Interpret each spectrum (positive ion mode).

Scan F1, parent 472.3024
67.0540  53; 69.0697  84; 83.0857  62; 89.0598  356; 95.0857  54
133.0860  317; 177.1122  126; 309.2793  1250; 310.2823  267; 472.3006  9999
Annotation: Small ions: 89.0598 C4H9O2+, 69.0697 C5H9+. Formula: undetermined. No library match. Elutes at 1198 s.

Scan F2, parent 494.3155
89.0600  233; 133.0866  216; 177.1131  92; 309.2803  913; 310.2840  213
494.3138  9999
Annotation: Small ions: 133.0866 C6H13O3+, 89.0600 C4H9O2+. Formula: undetermined. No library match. Elutes at 1199 s.

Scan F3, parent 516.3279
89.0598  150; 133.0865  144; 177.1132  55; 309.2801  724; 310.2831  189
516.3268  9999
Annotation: Small ions: 133.0865 C6H13O3+, 89.0598 C4H9O2+. Candidate ion formulas, none certain: C25H46N3O8+, score 0.12. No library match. Elutes at 1200 s.

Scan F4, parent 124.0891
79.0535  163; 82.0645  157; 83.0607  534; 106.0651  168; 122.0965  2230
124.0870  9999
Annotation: C6H10N3+; most likely C6H9N3 as [M+H]+. No structure assigned. Elutes at 1230 s.

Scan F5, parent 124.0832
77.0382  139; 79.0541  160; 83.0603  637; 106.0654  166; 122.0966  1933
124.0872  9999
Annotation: Formula: undetermined. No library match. Elutes at 1234 s.

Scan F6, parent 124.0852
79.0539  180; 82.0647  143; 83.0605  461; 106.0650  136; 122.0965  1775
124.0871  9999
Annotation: C6H10N3+; most likely C6H9N3 as [M+H]+. No structure assigned. Elutes at 1235 s.

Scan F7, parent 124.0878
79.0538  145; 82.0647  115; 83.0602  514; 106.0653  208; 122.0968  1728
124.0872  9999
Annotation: C6H10N3+; most likely C6H9N3 as [M+H]+. No structure assigned. Elutes at 1236 s.

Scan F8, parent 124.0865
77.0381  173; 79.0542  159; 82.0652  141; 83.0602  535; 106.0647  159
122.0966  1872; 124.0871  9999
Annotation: Tentative composition C6H10N3+. Elutes at 1257 s.

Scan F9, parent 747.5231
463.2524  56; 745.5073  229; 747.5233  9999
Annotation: Ion formula C38H76NaO12+; adduct and structure open. This ion alone may not settle the call. Elutes at 1263 s.

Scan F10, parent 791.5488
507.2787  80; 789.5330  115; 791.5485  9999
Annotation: Ion formula C40H80NaO13+; adduct and structure open. This ion alone may not settle the call. Elutes at 1266 s.

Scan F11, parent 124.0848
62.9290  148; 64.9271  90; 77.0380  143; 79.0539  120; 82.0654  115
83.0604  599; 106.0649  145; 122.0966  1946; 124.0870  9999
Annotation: Small ions: 79.0539 C6H7+, 77.0380 C6H5+. Formula: undetermined. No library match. Elutes at 1285 s.

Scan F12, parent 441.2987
171.0055  242; 315.1573  1440 C17H24NaO4+; 441.2982  9999 C26H42NaO4+ precursor
Annotation: Tentatively Diisononyl phthalate, CC(C)CCCCCCOC(=O)c1ccccc1C(=O)OCCCCCCC(C)C or a related isomer (C26H42O4, [M+Na]+). Likely class: Benzene and substituted derivatives. (p = 0.64). Elutes at 1286 s.
Structure candidates for C26H42O4 [M+Na]+, most likely first: Diisononyl phthalate, CC(C)CCCCCCOC(=O)c1ccccc1C(=O)OCCCCCCC(C)C, p=0.64; Bis(3,5,5-trimethylhexyl) phthalate, CC(CCOC(=O)c1ccccc1C(=O)OCCC(C)CC(C)(C)C)CC(C)(C)C, p=0.09; Dinonyl phthalate, CCCCCCCCCOC(=O)c1ccccc1C(=O)OCCCCCCCCC, p=0.05; Di(2,6-dimethyl-4-heptyl) phthalate, CC(C)CC(CC(C)C)OC(=O)c1ccccc1C(=O)OC(CC(C)C)CC(C)C, p=0.04; none of these, p=0.18

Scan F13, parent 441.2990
315.1566  1750 C17H24NaO4+; 316.1603  253; 441.2983  9999 C26H42NaO4+ precursor
Annotation: Likely Diisononyl phthalate, CC(C)CCCCCCOC(=O)c1ccccc1C(=O)OCCCCCCC(C)C or a close isomer (C26H42O4, [M+Na]+). Likely class: Benzene and substituted derivatives. (p = 0.74). Elutes at 1288 s.
Structure candidates for C26H42O4 [M+Na]+, most likely first: Diisononyl phthalate, CC(C)CCCCCCOC(=O)c1ccccc1C(=O)OCCCCCCC(C)C, p=0.74; none of these, p=0.26

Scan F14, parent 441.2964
171.0047  234; 315.1568  1709 C17H24NaO4+; 316.1612  287; 441.2978  9999 C26H42NaO4+ precursor
Annotation: Tentatively Diisononyl phthalate, CC(C)CCCCCCOC(=O)c1ccccc1C(=O)OCCCCCCC(C)C or a related isomer (C26H42O4, [M+Na]+). Likely class: Benzene and substituted derivatives. (p = 0.52). Elutes at 1290 s.
Structure candidates for C26H42O4 [M+Na]+, most likely first: Diisononyl phthalate, CC(C)CCCCCCOC(=O)c1ccccc1C(=O)OCCCCCCC(C)C, p=0.52; Bis(3,5,5-trimethylhexyl) phthalate, CC(CCOC(=O)c1ccccc1C(=O)OCCC(C)CC(C)(C)C)CC(C)(C)C, p=0.12; bis(2,4-dimethylheptyl) benzene-1,2-dicarboxylate, CCCC(C)CC(C)COC(=O)c1ccccc1C(=O)OCC(C)CC(C)CCC, p=0.08; Dinonyl phthalate, CCCCCCCCCOC(=O)c1ccccc1C(=O)OCCCCCCCCC, p=0.05; Di(2,6-dimethyl-4-heptyl) phthalate, CC(C)CC(CC(C)C)OC(=O)c1ccccc1C(=O)OC(CC(C)C)CC(C)C, p=0.04; none of these, p=0.19

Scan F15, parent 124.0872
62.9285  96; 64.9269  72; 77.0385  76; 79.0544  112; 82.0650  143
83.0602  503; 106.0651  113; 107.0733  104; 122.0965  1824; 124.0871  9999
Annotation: Tentative composition C6H10N3+. Elutes at 1292 s.

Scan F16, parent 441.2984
315.1572  1133 C17H24NaO4+; 316.1602  322; 441.2978  9999 C26H42NaO4+ precursor
Annotation: Likely Diisononyl phthalate, CC(C)CCCCCCOC(=O)c1ccccc1C(=O)OCCCCCCC(C)C or a close isomer (C26H42O4, [M+Na]+). Likely class: Benzene and substituted derivatives. (p = 0.74). Elutes at 1293 s.
Structure candidates for C26H42O4 [M+Na]+, most likely first: Diisononyl phthalate, CC(C)CCCCCCOC(=O)c1ccccc1C(=O)OCCCCCCC(C)C, p=0.74; none of these, p=0.26

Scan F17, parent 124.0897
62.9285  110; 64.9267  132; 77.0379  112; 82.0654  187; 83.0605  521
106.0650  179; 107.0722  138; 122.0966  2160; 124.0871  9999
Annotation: Formula: undetermined. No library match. Elutes at 1296 s.

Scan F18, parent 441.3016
171.0051  243; 315.1572  762 C17H24NaO4+; 441.2986  9999 C26H42NaO4+ precursor
Annotation: Tentatively Diisononyl phthalate, CC(C)CCCCCCOC(=O)c1ccccc1C(=O)OCCCCCCC(C)C or a related isomer (C26H42O4, [M+Na]+). Likely class: Benzene and substituted derivatives. (p = 0.64). Elutes at 1296 s.
Structure candidates for C26H42O4 [M+Na]+, most likely first: Diisononyl phthalate, CC(C)CCCCCCOC(=O)c1ccccc1C(=O)OCCCCCCC(C)C, p=0.64; Bis(3,5,5-trimethylhexyl) phthalate, CC(CCOC(=O)c1ccccc1C(=O)OCCC(C)CC(C)(C)C)CC(C)(C)C, p=0.09; Dinonyl phthalate, CCCCCCCCCOC(=O)c1ccccc1C(=O)OCCCCCCCCC, p=0.05; Di(2,6-dimethyl-4-heptyl) phthalate, CC(C)CC(CC(C)C)OC(=O)c1ccccc1C(=O)OC(CC(C)C)CC(C)C, p=0.04; none of these, p=0.18

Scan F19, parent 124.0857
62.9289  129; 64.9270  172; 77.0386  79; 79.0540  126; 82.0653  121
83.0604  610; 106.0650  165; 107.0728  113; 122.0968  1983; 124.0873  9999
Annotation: Small ions: 83.0604 C4H7N2+, 82.0653 C5H8N+, 79.0540 C6H7+. Formula: undetermined. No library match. Elutes at 1308 s.

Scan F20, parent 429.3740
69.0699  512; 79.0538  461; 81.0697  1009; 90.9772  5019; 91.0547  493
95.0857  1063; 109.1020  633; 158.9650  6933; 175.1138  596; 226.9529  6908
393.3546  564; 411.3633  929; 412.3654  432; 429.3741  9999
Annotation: Tentative composition C29H49O2+. Much of the strong signal is not assigned to this ion. Elutes at 1314 s.

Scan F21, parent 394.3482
94.0648  311 C6H8N+; 106.0652  685 C7H8N+; 120.9878  244; 134.0964  5195 C9H12N+; 135.1003  502
322.2529  432 C23H32N+ (C5H12 lost); 394.3479  9999 C28H44N+ precursor
Annotation: [M+H]+ of C28H43N, probably DODPA, CC(C)(C)CC(C)(C)c1ccc(Nc2ccc(C(C)(C)CC(C)(C)C)cc2)cc1. (p = 0.78). Elutes at 1316 s.
Structure candidates for C28H43N [M+H]+, most likely first: DODPA, CC(C)(C)CC(C)(C)c1ccc(Nc2ccc(C(C)(C)CC(C)(C)C)cc2)cc1, p=0.78; none of these, p=0.22

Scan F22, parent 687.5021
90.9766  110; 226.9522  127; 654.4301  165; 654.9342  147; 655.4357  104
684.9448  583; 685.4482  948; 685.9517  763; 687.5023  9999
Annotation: Reads as inorganic or metal-containing ion. (p = 0.80). Elutes at 1333 s.

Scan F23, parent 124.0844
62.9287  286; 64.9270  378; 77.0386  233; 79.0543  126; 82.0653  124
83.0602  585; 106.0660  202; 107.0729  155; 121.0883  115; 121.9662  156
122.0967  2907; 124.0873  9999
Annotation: Formula: undetermined. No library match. Elutes at 1337 s.

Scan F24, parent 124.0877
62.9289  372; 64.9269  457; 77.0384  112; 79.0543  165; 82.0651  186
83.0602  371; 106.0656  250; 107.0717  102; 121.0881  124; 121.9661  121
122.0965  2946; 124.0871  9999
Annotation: Tentative composition C6H10N3+. Elutes at 1338 s.

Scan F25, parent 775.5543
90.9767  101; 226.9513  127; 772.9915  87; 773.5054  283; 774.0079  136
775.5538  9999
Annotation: Tentative composition C40H80NaO12+. This ion alone may not settle the call. Elutes at 1341 s.

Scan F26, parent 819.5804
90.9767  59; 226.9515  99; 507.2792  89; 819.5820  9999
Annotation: Tentative composition C42H84NaO13+. This ion alone may not settle the call. Elutes at 1347 s.

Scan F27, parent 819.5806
226.9522  73; 507.2771  95 C22H44NaO11+; 819.5812  9999 C42H84NaO13+ precursor
Annotation: C42H84NaO13+; most likely C42H84O13 as [M+Na]+. No structure assigned. This ion alone may not settle the call. (p = 0.75). Elutes at 1348 s.

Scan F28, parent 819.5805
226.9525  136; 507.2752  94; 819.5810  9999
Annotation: Tentative composition C42H84NaO13+. This ion alone may not settle the call. Elutes at 1350 s.

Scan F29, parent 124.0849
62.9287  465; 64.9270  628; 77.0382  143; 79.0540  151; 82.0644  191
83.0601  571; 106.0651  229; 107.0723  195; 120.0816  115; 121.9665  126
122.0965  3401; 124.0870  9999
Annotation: Small ions: 83.0601 C4H7N2+. Formula: undetermined. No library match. Elutes at 1358 s.

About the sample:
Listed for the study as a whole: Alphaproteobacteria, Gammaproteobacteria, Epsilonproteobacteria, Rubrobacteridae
Acquired on: maXis
Preparation in this study: Cultures (100 mL, mostly ASW/HD 1:10) grown 3-5 days; biomass extracted with acetone, reconstituted in acetonitrile; UPLC C18 column, positive ESI, Bruker maXis HD QToF, data-dependent MS/MS.
Run details: material: bacterial cells; method: C18 reversed phase, positive ESI, maXis QToF; extract: acetone extract of biomass
Data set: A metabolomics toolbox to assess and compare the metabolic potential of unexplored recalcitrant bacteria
Keywords: recalcitrant bacteria, marine bacteria, soil bacteria, novel bacteria species
